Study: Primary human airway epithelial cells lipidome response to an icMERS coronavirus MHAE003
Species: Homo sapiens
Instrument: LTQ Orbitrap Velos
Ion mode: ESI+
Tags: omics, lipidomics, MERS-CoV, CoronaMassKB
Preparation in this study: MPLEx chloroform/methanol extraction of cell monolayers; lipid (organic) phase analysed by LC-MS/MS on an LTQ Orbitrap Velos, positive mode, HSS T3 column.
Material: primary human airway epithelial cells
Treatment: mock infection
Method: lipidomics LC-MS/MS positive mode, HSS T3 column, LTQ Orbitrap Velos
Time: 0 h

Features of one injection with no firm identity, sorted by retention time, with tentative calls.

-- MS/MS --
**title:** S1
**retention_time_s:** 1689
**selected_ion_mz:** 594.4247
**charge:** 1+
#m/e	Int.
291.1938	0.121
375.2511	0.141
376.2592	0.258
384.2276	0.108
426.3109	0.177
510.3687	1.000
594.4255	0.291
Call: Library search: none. Ranked ion formulas (unconfirmed): C34H61NO5P+ (100% of fragment height); C36H56N3O4+ (100% of fragment height).

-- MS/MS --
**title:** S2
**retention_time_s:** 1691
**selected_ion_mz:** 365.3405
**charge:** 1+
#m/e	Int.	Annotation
95.0854	0.406	C7H11+
97.1010	0.224	C7H13+
109.1010	0.730	C8H13+
111.1165	0.160	C8H15+
121.1009	0.165	C9H13+
123.1165	0.784	C9H15+
137.1320	0.252	C10H17+
151.1478	0.196	C11H19+
253.2130	1.000
323.3299	0.179	C22H43O+ (loss of C2H2O)
Call: Ion C24H45O2+, likely [M+H]+ of C24H44O2; structure open. Estimated probability 0.79.

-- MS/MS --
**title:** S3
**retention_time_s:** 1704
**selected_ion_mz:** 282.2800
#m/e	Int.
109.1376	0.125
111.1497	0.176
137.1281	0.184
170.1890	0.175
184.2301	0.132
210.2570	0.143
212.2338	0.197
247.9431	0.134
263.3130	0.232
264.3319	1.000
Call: Tentative composition C18H36NO+. A better scan would help confirm this. Some main peaks are unassigned, so the spectrum may be mixed.

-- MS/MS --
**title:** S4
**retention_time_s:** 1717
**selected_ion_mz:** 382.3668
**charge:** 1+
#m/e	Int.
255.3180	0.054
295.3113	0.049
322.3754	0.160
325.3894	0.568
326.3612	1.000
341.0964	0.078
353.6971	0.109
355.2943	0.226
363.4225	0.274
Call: Composition C24H48NO2+; not identified further. A better scan would help confirm this. Some main peaks are unassigned, so the spectrum may be mixed.

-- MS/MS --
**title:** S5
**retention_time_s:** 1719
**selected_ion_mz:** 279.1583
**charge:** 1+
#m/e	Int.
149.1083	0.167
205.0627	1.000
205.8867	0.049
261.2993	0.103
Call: Composition C16H23O4+; not identified further. A better scan would help confirm this. Some main peaks are unassigned, so the spectrum may be mixed.

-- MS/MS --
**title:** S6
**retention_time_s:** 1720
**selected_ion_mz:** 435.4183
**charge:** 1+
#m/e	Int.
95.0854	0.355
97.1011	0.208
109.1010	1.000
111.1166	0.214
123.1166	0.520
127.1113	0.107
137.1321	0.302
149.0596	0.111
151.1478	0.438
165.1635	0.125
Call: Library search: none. Ranked ion formulas (unconfirmed): C29H55O2+ (90% of fragment height). Assuming C29H55O2+: fragments: 165.1635 C12H21+, 151.1478 C11H19+, 137.1321 C10H17+, 127.1113 C8H15O+, 123.1166 C9H15+, 111.1166 C8H15+, 109.1010 C8H13+, 97.1011 C7H13+, 95.0854 C7H11+.

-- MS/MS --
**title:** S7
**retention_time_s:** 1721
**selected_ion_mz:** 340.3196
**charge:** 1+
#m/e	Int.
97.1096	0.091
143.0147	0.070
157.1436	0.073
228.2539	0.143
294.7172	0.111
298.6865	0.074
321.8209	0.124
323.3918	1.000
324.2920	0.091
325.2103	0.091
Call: Tentative composition C21H42NO2+. Some main peaks are unassigned, so the spectrum may be mixed.

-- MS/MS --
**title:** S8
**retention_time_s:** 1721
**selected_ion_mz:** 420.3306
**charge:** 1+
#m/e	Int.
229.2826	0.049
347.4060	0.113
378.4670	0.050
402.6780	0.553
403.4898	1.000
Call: Tentative composition C22H46NO6+. A better scan would help confirm this. Some main peaks are unassigned, so the spectrum may be mixed.

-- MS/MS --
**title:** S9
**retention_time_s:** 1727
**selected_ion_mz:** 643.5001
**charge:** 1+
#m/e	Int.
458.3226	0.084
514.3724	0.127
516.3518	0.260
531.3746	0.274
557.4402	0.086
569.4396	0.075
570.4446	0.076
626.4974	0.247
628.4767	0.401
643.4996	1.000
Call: Likely inorganic or metal-containing ion. A better scan would help confirm this. Estimated probability 0.75.

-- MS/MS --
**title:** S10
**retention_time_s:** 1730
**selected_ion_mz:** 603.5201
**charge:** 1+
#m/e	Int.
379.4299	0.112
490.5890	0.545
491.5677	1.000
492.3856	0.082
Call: Likely inorganic or metal-containing ion. Estimated probability 0.80.

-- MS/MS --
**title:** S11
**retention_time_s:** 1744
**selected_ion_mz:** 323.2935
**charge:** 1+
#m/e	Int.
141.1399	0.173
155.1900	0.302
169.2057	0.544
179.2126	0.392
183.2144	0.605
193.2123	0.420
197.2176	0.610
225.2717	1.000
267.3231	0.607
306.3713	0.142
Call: Composition C21H39O2+; not identified further. A better scan would help confirm this. Some main peaks are unassigned, so the spectrum may be mixed.

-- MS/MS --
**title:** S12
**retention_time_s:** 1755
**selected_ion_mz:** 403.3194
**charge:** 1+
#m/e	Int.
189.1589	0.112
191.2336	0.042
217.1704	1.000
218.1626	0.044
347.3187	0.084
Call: Tentative composition C26H43O3+. A better scan would help confirm this. Some main peaks are unassigned, so the spectrum may be mixed.

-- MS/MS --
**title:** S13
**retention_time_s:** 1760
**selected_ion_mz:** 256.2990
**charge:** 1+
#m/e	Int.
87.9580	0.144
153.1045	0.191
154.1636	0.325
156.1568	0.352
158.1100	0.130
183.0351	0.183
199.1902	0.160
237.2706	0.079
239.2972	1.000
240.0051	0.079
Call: Tentative composition C17H38N+. Some main peaks are unassigned, so the spectrum may be mixed.

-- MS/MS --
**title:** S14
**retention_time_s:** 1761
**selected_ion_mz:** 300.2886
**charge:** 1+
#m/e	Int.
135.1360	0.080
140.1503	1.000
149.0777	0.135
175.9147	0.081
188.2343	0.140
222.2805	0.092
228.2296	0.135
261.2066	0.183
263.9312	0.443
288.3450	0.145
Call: Composition C18H38NO2+; not identified further. Some main peaks are unassigned, so the spectrum may be mixed.

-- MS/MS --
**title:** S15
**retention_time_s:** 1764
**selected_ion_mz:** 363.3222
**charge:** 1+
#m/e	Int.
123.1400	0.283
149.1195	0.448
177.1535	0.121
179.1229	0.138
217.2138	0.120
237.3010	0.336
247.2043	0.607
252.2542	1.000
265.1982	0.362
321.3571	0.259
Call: Tentative composition C22H44NaO2+. This ion alone may not settle the call. Some main peaks are unassigned, so the spectrum may be mixed.

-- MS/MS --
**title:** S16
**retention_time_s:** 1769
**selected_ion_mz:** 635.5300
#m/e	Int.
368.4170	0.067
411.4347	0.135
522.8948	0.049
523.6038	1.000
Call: Likely inorganic or metal-containing ion. Estimated probability 0.80.

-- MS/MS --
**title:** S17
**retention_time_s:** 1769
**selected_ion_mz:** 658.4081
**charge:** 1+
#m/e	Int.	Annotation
133.0646	0.129	C9H9O+
135.0802	0.584	C9H11O+
189.1271	0.062	C13H17O+
285.1480	1.000	C18H21O3+
341.2104	0.958	C22H29O3+
Call: Ion C41H56NO6+, likely [M+NH4]+ of C41H52O6; structure open. Likely class: Benzene and substituted derivatives. Estimated probability 0.87.
Structure candidates for C41H52O6 [M+NH4]+, most likely first: 0.22 CC(C)(C)c1ccc(OCC(O)COc2ccc(C(C)(C)c3ccc(OCC(O)COc4ccc(C(C)(C)C)cc4)cc3)cc2)cc1 (in silico); 0.78 none of these

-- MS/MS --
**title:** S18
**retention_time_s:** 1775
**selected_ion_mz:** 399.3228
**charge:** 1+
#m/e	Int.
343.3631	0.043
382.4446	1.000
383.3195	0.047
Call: Tentative composition C27H43O2+. A better scan would help confirm this. Some main peaks are unassigned, so the spectrum may be mixed.

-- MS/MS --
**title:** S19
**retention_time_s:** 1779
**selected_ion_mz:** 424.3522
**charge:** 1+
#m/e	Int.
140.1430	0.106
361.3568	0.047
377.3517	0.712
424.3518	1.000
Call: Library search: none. Ranked ion formulas (unconfirmed): C24H46N3O3+ (94% of fragment height). Low-mass fragments fit 140.1430 C9H18N+.

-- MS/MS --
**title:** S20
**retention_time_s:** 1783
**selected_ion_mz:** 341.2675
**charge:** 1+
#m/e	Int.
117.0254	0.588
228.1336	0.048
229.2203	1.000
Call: Tentative composition C20H37O4+. A better scan would help confirm this. Some main peaks are unassigned, so the spectrum may be mixed.

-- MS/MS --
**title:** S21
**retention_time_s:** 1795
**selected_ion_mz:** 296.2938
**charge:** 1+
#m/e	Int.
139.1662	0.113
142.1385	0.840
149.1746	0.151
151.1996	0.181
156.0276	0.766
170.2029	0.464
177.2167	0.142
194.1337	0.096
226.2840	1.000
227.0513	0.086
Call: Tentative composition C19H38NO+. A better scan would help confirm this. Some main peaks are unassigned, so the spectrum may be mixed.

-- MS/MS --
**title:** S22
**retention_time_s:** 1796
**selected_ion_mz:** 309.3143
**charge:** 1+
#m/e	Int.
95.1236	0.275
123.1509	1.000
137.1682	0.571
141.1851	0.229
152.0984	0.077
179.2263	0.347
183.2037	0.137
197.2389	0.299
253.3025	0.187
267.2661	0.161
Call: Composition C21H41O+; not identified further. A better scan would help confirm this. Some main peaks are unassigned, so the spectrum may be mixed.

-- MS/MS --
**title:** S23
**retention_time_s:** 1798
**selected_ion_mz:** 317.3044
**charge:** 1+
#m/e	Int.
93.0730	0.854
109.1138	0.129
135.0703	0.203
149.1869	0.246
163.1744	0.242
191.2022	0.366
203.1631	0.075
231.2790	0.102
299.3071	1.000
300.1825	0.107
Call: Tentative composition C19H41O3+. A better scan would help confirm this. Some main peaks are unassigned, so the spectrum may be mixed.

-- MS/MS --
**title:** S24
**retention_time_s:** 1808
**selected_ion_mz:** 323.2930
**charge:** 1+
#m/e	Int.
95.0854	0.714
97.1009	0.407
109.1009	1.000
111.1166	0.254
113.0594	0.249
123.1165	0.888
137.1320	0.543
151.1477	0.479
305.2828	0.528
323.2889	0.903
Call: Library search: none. No confident formula. Neutral losses: H2O to 305.2828. Low-mass fragments fit 151.1477 C11H19+, 137.1320 C10H17+, 123.1165 C9H15+, 111.1166 C8H15+, 109.1009 C8H13+, 97.1009 C7H13+, 95.0854 C7H11+.

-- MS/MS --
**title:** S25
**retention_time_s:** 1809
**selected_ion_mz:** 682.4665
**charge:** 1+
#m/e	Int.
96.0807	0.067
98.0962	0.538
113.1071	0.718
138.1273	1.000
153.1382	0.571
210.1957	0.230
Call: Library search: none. No confident formula. Low-mass fragments fit 153.1382 C9H17N2+, 138.1273 C9H16N+, 113.1071 C6H13N2+, 98.0962 C6H12N+, 96.0807 C6H10N+.

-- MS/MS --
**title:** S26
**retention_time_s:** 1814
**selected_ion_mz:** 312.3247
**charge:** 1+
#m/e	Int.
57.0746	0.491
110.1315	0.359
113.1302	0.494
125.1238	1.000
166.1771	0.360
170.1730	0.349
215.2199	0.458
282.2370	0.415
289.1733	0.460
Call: Tentative composition C20H42NO+. A better scan would help confirm this. Some main peaks are unassigned, so the spectrum may be mixed.

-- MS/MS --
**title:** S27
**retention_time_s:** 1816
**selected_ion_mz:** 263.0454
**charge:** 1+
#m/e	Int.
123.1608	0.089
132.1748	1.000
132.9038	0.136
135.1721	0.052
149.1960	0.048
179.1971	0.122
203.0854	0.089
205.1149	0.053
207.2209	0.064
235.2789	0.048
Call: Tentative composition C13H12O4P+. A better scan would help confirm this. Some main peaks are unassigned, so the spectrum may be mixed.

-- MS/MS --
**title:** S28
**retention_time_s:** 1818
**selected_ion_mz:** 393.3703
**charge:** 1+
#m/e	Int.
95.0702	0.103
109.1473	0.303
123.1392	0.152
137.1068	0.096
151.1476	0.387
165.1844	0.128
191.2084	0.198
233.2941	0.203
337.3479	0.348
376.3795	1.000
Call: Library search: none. No confident formula. Low-mass fragments fit 151.1476 C11H19+, 137.1068 C8H13N2+.

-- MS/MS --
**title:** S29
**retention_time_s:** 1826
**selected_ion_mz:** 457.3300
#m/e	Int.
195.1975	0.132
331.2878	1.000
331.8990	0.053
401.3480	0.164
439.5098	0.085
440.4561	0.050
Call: Tentative composition C29H45O4+. A better scan would help confirm this. Some main peaks are unassigned, so the spectrum may be mixed.

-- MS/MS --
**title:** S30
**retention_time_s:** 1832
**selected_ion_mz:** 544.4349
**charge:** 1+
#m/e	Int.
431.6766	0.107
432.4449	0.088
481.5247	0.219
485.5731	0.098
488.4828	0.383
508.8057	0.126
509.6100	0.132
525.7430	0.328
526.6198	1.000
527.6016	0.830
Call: Tentative composition C34H58NO4+. A better scan would help confirm this. Some main peaks are unassigned, so the spectrum may be mixed.

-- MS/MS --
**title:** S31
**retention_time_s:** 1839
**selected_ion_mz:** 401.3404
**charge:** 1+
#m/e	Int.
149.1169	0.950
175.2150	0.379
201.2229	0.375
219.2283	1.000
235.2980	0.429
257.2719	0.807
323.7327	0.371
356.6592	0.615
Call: Composition C27H45O2+; not identified further. A better scan would help confirm this. Some main peaks are unassigned, so the spectrum may be mixed.

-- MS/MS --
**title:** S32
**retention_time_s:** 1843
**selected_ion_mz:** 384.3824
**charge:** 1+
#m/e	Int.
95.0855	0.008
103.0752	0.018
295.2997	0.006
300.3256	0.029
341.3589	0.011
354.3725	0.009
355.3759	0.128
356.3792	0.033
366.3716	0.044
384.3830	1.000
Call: Tentative composition C24H50NO2+.

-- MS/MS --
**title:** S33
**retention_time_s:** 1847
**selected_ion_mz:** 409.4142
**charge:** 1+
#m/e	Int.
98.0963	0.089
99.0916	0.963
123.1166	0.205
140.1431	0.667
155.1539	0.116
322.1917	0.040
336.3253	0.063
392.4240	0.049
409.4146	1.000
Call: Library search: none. Ranked ion formulas (unconfirmed): C26H53N2O+ (81% of fragment height). Low-mass fragments fit 155.1539 C9H19N2+, 140.1431 C9H18N+, 123.1166 C9H15+, 99.0916 C5H11N2+, 98.0963 C6H12N+.

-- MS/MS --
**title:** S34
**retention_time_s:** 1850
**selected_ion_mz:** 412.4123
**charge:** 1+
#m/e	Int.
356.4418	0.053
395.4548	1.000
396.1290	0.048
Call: Tentative composition C26H54NO2+. Some main peaks are unassigned, so the spectrum may be mixed.
